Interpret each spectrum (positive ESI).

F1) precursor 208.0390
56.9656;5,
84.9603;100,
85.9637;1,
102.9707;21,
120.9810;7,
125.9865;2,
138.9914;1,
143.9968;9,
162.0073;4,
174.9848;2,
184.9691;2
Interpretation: Reads as inorganic or metal-containing ion. (p = 0.80).

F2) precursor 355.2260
69.0698;4 "C5H9+",
81.0702;6 "C6H9+",
83.0855;4,
93.0702;5 "C7H9+",
95.0856;6 "C7H11+",
107.0854;6 "C8H11+",
121.1008;6 "C9H13+",
163.0755;35 "C10H11O2+",
163.1108;10 "C11H15O+",
189.1272;5 "C13H17O+",
205.1220;5 "C13H17O2+",
233.1166;13 "C14H17O3+",
249.1649;5 "C19H21+",
267.1734;6 "C19H23O+",
271.2065;5 "C19H27O+",
285.1860;100 "C19H25O2+",
285.2226;22 "C20H29O+",
309.2190;9 "C22H29O+",
313.2177;25 "C21H29O2+",
327.2297;6 "C22H31O2+",
337.2147;5 "C23H29O2+",
355.2227;12 "C23H31O3+ precursor"
Interpretation: Ion formula probably C23H31O3+. (p = 0.80).

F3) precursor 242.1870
100.1101;1,
110.0965;2,
112.0759;19 "C6H10NO+",
113.0352;16 "C4H5N2O2+",
113.1070;31 "C6H13N2+",
114.0429;2,
115.9803;6,
126.0408;1,
129.1026;5 "C6H13N2O+",
141.1021;44 "C7H13N2O+",
152.1440;21 "C10H18N+",
154.1601;1,
157.0958;1,
159.9699;2,
169.0979;25 "C8H13N2O2+",
170.1059;4,
180.1382;8 "C11H18NO+",
197.1643;48 "C11H21N2O+",
208.1297;2,
225.1597;100 "C12H21N2O2+",
225.9765;1,
242.1859;11 "C12H24N3O2+ precursor"
Interpretation: Likely formula C12H23N3O2 ([M+H]+, ion C12H24N3O2+). (p = 0.81).

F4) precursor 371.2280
70.0652;3,
73.0468;1,
73.0648;1,
84.0444;2,
84.0810;1,
86.0964;4,
87.0442;5 "C4H7O2+",
89.0598;100 "C4H9O2+ (*CCOCCO)",
91.0571;1,
133.0860;24 "C6H13O3+ (*CCOCCOCCO)",
177.1119;2,
285.0092;1
Interpretation: Likely Octaethylene glycol, OCCOCCOCCOCCOCCOCCOCCOCCO (C16H34O9, [M+H]+). Class: Organooxygen compounds. (p = 0.90).
Candidates for C16H34O9 [M+H]+, with the chance of each: Octaethylene glycol, OCCOCCOCCOCCOCCOCCOCCOCCO 90% | not listed 10%

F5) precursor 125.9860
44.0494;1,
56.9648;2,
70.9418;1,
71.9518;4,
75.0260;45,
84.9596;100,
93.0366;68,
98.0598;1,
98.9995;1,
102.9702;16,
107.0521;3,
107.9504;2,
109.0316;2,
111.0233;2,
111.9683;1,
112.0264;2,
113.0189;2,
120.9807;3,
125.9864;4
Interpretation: Reads as inorganic or metal-containing ion. (p = 0.80).
